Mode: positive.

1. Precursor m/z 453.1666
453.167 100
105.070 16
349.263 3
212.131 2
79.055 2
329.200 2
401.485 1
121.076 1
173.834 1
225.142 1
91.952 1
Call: Fragments with one fitting formula: 121.076 C7H9N2+, 105.070 C8H9+, 79.055 C6H7+. RT 5.3 min.

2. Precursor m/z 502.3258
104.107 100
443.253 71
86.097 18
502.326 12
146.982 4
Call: C24H50NNaO6P+; most likely C24H50NO6P as [M+Na]+. No structure assigned. Estimated probability 1.00. RT 5.5 min.
Assigned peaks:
502.326: C24H50NNaO6P+ precursor
443.253: C21H41NaO6P+ (loss of C3H9N)
146.982: C2H5NaO4P+
104.107: C5H14NO+
86.097: C5H12N+

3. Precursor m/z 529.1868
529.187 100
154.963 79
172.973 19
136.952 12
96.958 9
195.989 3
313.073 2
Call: Ion formula probably C31H29O8+. A better scan would help confirm this. RT 5.6 min.

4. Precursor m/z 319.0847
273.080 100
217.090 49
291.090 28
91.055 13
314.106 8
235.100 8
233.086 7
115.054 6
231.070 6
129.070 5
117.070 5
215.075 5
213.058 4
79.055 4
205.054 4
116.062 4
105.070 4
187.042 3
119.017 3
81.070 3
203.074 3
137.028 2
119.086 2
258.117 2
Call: Precursor loses CO to 291.090, CH2O2 to 273.080. Fragments with one fitting formula: 129.070 C10H9+, 115.054 C9H7+, 91.055 C7H7+. Candidate ion formulas, none certain: C13H19O7S+ (81% of fragment height). RT 5.6 min.

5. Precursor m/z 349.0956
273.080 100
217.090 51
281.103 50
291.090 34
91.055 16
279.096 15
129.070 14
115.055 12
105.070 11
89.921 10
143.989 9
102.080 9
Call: Fragments with one fitting formula: 129.070 C10H9+, 115.055 C9H7+, 105.070 C8H9+, 91.055 C7H7+. RT 5.6 min.

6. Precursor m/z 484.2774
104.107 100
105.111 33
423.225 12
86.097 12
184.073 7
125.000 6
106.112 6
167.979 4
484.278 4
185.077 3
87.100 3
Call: Fragments with one fitting formula: 104.107 C5H14NO+, 86.097 C5H12N+. RT 5.9 min.

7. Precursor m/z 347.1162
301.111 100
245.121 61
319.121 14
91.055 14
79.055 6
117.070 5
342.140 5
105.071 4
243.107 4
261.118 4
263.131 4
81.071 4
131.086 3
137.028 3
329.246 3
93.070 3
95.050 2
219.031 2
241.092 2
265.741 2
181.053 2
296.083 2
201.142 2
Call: Precursor loses CO to 319.121, CH2O2 to 301.111. Fragments with one fitting formula: 91.055 C7H7+. Candidate ion formulas, none certain: C15H23O7S+ (60% of fragment height). RT 6.4 min.

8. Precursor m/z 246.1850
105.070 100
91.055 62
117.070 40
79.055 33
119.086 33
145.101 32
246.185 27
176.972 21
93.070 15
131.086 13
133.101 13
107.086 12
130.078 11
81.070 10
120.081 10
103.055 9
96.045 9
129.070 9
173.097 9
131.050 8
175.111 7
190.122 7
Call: Likely the lipid FA 12:5 amide of isobutylamine (C16H23NO, [M+H]+). Estimated probability 0.75. RT 6.5 min.
Assigned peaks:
246.185: C16H24NO+ precursor
175.111: C12H15O+ (loss of C4H9N)
173.097: C12H13O+ (loss of C4H11N)
145.101: C11H13+ (loss of C5H11NO)
133.101: C10H13+ (loss of C6H11NO)
131.086: C10H11+ (loss of C6H13NO)
131.050: C9H7O+ (loss of C7H17N)
130.078: C10H10+•
129.070: C10H9+ (loss of C6H15NO)
120.081: C8H10N+ (loss of C8H14O)
119.086: C9H11+ (loss of C7H13NO)
117.070: C9H9+ (loss of C7H15NO)
107.086: C8H11+ (loss of C8H13NO)
105.070: C8H9+ (loss of C8H15NO)
103.055: C8H7+ (loss of C8H17NO)
96.045: C5H6NO+ (loss of C11H18)
93.070: C7H9+ (loss of C9H15NO)
91.055: C7H7+ (loss of C9H17NO)
81.070: C6H9+ (loss of C10H15NO)
79.055: C6H7+ (loss of C10H17NO)

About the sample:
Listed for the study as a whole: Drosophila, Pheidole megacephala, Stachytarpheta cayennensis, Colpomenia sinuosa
Acquired on: Q Exactive
Material: insect
Extract: methanol-water (4:1)
Latitude and longitude as deposited: 21.64 N, 158.07 W
Method: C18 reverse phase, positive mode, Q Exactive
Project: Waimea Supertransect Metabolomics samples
